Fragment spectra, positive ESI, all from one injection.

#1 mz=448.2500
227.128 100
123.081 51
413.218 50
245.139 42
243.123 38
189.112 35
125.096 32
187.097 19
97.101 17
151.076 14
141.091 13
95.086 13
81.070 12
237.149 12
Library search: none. No confident formula. Small ions: 97.101 C7H13+, 95.086 C7H11+, 81.070 C6H9+. tR 223 s.

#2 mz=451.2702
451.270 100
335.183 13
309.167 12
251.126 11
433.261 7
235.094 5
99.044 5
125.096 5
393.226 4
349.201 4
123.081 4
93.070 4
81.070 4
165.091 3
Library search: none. No confident formula. Losses from the precursor: H2O to 433.261. Small ions: 99.044 C5H7O2+, 93.070 C7H9+, 81.070 C6H9+. tR 223 s.

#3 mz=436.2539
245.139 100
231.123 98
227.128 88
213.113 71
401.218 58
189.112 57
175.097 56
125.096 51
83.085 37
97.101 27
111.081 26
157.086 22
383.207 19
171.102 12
Ion formula probably C20H38NO9+. tR 224 s.
Annotated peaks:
83.085: C6H11+
97.101: C7H13+
111.081: C7H11O+
157.086: C8H13O3+
171.102: C9H15O3+
175.097: C8H15O4+
189.112: C9H17O4+
213.113: C11H17O4+
227.128: C12H19O4+
231.123: C11H19O5+
245.139: C12H21O5+
383.207: C20H31O7+
401.218: C20H33O8+

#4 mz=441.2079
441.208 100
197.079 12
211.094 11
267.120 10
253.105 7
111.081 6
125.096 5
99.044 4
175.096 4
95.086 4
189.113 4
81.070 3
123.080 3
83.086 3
Ion formula probably C20H34NaO9+. tR 224 s.
Annotated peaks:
81.070: C6H9+
83.086: C6H11+
95.086: C7H11+
99.044: C5H7O2+
111.081: C7H11O+
175.096: C8H15O4+
189.113: C9H17O4+
197.079: C8H14NaO4+
211.094: C9H16NaO4+
253.105: C11H18NaO5+
267.120: C12H20NaO5+
441.208: C20H34NaO9+ (precursor)

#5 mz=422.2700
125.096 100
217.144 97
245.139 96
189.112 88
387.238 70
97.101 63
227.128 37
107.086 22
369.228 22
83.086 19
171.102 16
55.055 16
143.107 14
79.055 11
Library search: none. No confident formula. Small ions: 107.086 C8H11+, 97.101 C7H13+, 83.086 C6H11+, 79.055 C6H7+, 55.055 C4H7+. tR 225 s.

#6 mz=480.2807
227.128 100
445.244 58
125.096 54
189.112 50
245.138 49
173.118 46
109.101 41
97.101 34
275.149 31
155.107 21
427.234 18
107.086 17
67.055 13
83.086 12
Ion formula probably C22H42NO10+. tR 225 s.
Annotated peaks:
67.055: C5H7+
83.086: C6H11+
97.101: C7H13+
107.086: C8H11+
109.101: C8H13+
155.107: C9H15O2+
173.118: C9H17O3+
189.112: C9H17O4+
227.128: C12H19O4+
245.138: C12H21O5+
275.149: C13H23O6+
427.234: C22H35O8+
445.244: C22H37O9+

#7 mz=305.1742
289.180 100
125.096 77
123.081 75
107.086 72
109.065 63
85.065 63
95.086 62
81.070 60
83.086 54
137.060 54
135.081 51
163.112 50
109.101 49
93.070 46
Ion formula probably C18H25O4+. tR 225 s.
Annotated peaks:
81.070: C6H9+
83.086: C6H11+
85.065: C5H9O+
93.070: C7H9+
95.086: C7H11+
107.086: C8H11+
109.065: C7H9O+
109.101: C8H13+
135.081: C9H11O+
137.060: C8H9O2+
163.112: C11H15O+

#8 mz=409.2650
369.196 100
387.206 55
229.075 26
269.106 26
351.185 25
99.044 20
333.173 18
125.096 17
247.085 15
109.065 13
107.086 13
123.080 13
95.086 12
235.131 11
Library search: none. No confident formula. Small ions: 107.086 C8H11+, 95.086 C7H11+. tR 226 s.

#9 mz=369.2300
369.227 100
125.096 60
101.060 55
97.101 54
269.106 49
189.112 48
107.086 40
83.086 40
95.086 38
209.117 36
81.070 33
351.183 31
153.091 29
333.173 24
Ion formula probably C20H33O6+. tR 226 s.
Annotated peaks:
81.070: C6H9+
83.086: C6H11+
95.086: C7H11+
97.101: C7H13+
101.060: C5H9O2+
107.086: C8H11+
153.091: C9H13O2+
189.112: C9H17O4+
209.117: C12H17O3+
369.227: C20H33O6+ (precursor)

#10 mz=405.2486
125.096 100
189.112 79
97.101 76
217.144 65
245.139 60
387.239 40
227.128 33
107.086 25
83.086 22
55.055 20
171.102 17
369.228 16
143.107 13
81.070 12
Ion formula probably C20H37O8+. tR 226 s.
Annotated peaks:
55.055: C4H7+
81.070: C6H9+
83.086: C6H11+
97.101: C7H13+
107.086: C8H11+
143.107: C8H15O2+
171.102: C9H15O3+
189.112: C9H17O4+
217.144: C11H21O4+
227.128: C12H19O4+
245.139: C12H21O5+
369.228: C20H33O6+
387.239: C20H35O7+

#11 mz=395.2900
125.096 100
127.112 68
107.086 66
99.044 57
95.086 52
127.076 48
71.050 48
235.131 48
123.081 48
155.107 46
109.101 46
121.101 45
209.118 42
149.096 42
Ion formula probably C22H39N2O4+. This scan alone may not settle the call. tR 228 s.
Annotated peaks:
71.050: C4H7O+
95.086: C7H11+
99.044: C5H7O2+
107.086: C8H11+
109.101: C8H13+
127.076: C7H11O2+
127.112: C8H15O+
149.096: C10H13O+
155.107: C9H15O2+
209.118: C12H17O3+

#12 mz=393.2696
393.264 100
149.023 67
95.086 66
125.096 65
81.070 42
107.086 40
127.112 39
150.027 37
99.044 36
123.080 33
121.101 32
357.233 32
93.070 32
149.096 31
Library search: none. No confident formula. Small ions: 107.086 C8H11+, 95.086 C7H11+, 93.070 C7H9+, 81.070 C6H9+. tR 229 s.

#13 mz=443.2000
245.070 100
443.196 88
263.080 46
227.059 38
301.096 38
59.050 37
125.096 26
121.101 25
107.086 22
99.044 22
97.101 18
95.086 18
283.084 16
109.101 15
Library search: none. No confident formula. Small ions: 109.101 C8H13+, 107.086 C8H11+, 99.044 C5H7O2+, 97.101 C7H13+, 95.086 C7H11+, 59.050 C3H7O+. tR 229 s.

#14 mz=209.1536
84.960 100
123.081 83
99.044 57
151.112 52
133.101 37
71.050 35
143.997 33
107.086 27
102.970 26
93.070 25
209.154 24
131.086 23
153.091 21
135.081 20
C13H21O2+; most likely C13H20O2 as [M+H]+. No structure assigned. tR 229 s.
Ranked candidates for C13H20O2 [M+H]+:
CC(=O)C=CC12OC1(C)CCCC2(C)C 0.11
3,5,5-trimethyl-4-(3-oxobutyl)cyclohex-2-en-1-one, CC(=O)CCC1C(C)=CC(=O)CC1(C)C 0.09
something else 0.80
Annotated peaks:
71.050: C4H7O+
93.070: C7H9+
99.044: C5H7O2+
107.086: C8H11+
131.086: C10H11+
135.081: C9H11O+
151.112: C10H15O+
153.091: C9H13O2+
209.154: C13H21O2+ (precursor)

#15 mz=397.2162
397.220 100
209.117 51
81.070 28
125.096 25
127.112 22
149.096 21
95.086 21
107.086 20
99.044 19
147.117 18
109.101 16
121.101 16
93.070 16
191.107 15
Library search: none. Candidate ion formulas, none certain: C20H33N2O4S+ (100% of fragment height). Small ions: 147.117 C11H15+, 109.101 C8H13+, 107.086 C8H11+, 95.086 C7H11+, 93.070 C7H9+, 81.070 C6H9+. tR 230 s.

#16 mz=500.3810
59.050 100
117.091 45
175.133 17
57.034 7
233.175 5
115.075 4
[M+NH4]+ of C24H50O9, probably PPG (8), CC(O)COC(C)COC(C)COC(C)COC(C)COC(C)COC(C)COC(C)CO. Class: Organooxygen compounds. tR 230 s.
Ranked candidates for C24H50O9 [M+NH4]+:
PPG (8), CC(O)COC(C)COC(C)COC(C)COC(C)COC(C)COC(C)COC(C)CO 0.72
CC(O)COC(C)COC(C)COC(C)COCC(C)OCC(C)OCC(C)OCC(C)O 0.06
something else 0.22
Annotated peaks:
57.034: C3H5O+
59.050: C3H7O+
115.075: C6H11O2+
117.091: C6H13O2+
175.133: C9H19O3+
233.175: C12H25O4+

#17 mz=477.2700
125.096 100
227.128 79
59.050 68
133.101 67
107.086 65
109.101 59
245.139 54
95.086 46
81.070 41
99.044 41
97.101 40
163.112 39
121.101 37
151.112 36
Ion formula probably C23H41O10+. Another ion of the same compound would help confirm this. tR 231 s.
Annotated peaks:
59.050: C3H7O+
81.070: C6H9+
95.086: C7H11+
97.101: C7H13+
99.044: C5H7O2+
107.086: C8H11+
109.101: C8H13+
151.112: C10H15O+
163.112: C11H15O+
227.128: C12H19O4+
245.139: C12H21O5+

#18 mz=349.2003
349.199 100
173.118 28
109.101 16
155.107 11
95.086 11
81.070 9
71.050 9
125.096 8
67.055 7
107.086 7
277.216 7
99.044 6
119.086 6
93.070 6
Ion formula probably C18H30NaO5+. tR 231 s.
Annotated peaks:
67.055: C5H7+
71.050: C4H7O+
81.070: C6H9+
93.070: C7H9+
95.086: C7H11+
99.044: C5H7O2+
107.086: C8H11+
109.101: C8H13+
119.086: C9H11+
155.107: C9H15O2+
173.118: C9H17O3+
349.199: C18H30NaO5+ (precursor)

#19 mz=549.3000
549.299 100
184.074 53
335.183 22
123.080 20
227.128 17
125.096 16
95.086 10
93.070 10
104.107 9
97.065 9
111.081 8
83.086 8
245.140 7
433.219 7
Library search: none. No confident formula. Small ions: 104.107 C5H14NO+, 95.086 C7H11+, 93.070 C7H9+, 83.086 C6H11+. Commonly read as 104.107 (choline), though other structures fit. tR 232 s.

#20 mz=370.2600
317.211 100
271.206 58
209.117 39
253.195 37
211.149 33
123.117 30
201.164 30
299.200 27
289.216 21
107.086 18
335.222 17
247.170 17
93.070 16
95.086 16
Ion formula probably C20H36NO5+. tR 233 s.
Annotated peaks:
93.070: C7H9+
95.086: C7H11+
107.086: C8H11+
123.117: C9H15+
201.164: C15H21+
209.117: C12H17O3+
253.195: C19H25+
271.206: C19H27O+
289.216: C19H29O2+
299.200: C20H27O2+
317.211: C20H29O3+
335.222: C20H31O4+

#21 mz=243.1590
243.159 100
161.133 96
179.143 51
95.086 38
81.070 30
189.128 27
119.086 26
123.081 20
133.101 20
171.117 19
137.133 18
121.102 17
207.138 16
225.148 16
A weak lead: FA 13:2;O2, C13H22O4, [M+H]+. tR 234 s.
Annotated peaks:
81.070: C6H9+
95.086: C7H11+
119.086: C9H11+
137.133: C10H17+
161.133: C12H17+
171.117: C13H15+
179.143: C12H19O+
189.128: C13H17O+
207.138: C13H19O2+
225.148: C13H21O3+
243.159: C13H23O4+ (precursor)

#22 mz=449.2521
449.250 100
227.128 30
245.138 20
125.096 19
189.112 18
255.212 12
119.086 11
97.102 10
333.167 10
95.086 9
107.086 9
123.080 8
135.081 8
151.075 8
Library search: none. Candidate ion formulas, none certain: C25H37O7+ (87% of fragment height). The first would be C25H36O7 as [M+H]+. Under C25H37O7+: assigned ions: 255.212 C19H27+, 245.138 C12H21O5+, 227.128 C12H19O4+, 189.112 C9H17O4+, 151.075 C9H11O2+, 135.081 C9H11O+, 119.086 C9H11+, 107.086 C8H11+, 97.102 C7H13+, 95.086 C7H11+. tR 234 s.

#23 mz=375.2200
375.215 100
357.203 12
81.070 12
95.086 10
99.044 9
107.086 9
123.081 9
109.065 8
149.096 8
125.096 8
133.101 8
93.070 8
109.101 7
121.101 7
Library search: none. No confident formula. Small ions: 109.101 C8H13+, 107.086 C8H11+, 95.086 C7H11+, 93.070 C7H9+, 81.070 C6H9+. tR 234 s.

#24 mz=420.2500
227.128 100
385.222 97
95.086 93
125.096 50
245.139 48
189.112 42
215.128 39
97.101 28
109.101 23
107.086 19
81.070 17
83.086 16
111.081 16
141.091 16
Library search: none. No confident formula. Small ions: 109.101 C8H13+, 107.086 C8H11+, 97.101 C7H13+, 95.086 C7H11+, 83.086 C6H11+, 81.070 C6H9+. tR 235 s.

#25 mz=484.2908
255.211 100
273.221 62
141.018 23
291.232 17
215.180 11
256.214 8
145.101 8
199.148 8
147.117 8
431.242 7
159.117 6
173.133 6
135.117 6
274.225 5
[M+NH4]+ of C25H38O8; probably Androsterone glucuronide, CC12CCC3C(CCC4CC(OC5OC(C(=O)O)C(O)C(O)C5O)CCC43C)C1CCC2=O or a near isomer. Class: Steroids and steroid derivatives. tR 235 s.
Ranked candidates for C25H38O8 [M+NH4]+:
Androsterone glucuronide, CC12CCC3C(CCC4CC(OC5OC(C(=O)O)C(O)C(O)C5O)CCC43C)C1CCC2=O 0.75
5alpha-dihydrotestosterone 17-O-(beta-glucuronate), CC12CCC(=O)CC1CCC1C2CCC2(C)C(OC3OC(C(=O)O)C(O)C(O)C3O)CCC12 0.05
something else 0.20
Annotated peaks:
141.018: C6H5O4+
145.101: C11H13+
147.117: C11H15+
159.117: C12H15+
173.133: C13H17+
199.148: C15H19+
215.180: C16H23+
255.211: C19H27+
273.221: C19H29O+
291.232: C19H31O2+
431.242: C25H35O6+

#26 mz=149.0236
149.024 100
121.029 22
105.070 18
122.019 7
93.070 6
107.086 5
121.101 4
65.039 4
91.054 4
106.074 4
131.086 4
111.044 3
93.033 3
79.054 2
Composition C8H5O3+; not identified further. May be an in-source fragment. tR 235 s.

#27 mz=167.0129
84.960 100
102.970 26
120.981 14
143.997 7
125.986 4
Reads as calcium adduct ion (CaC5H7N2O2+). tR 236 s.

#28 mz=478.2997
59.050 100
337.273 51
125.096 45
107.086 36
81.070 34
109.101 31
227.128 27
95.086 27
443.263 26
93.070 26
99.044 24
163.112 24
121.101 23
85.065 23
Ion formula probably C23H44NO9+. This scan alone may not settle the call. tR 237 s.
Annotated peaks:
59.050: C3H7O+
81.070: C6H9+
85.065: C5H9O+
93.070: C7H9+
95.086: C7H11+
99.044: C5H7O2+
107.086: C8H11+
109.101: C8H13+
163.112: C11H15O+
227.128: C12H19O4+
337.273: C21H37O3+
443.263: C23H39O8+

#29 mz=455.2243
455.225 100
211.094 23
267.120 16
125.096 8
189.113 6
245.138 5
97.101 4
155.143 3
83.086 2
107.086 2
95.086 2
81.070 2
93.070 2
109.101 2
Ion formula probably C21H36NaO9+. tR 237 s.
Annotated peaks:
81.070: C6H9+
83.086: C6H11+
93.070: C7H9+
95.086: C7H11+
97.101: C7H13+
107.086: C8H11+
109.101: C8H13+
155.143: C10H19O+
189.113: C9H17O4+
211.094: C9H16NaO4+
245.138: C12H21O5+
267.120: C12H20NaO5+
455.225: C21H36NaO9+ (precursor)

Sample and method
Sample origin: Homo sapiens
Mass spectrometer: Q Exactive
Sample metadata: material: vagina; clinical group: healthy; method: C18 positive ESI, Q Exactive; extract: ethanol-water (9:1)
Title: Amerindians UrbanizationGradient
MassIVE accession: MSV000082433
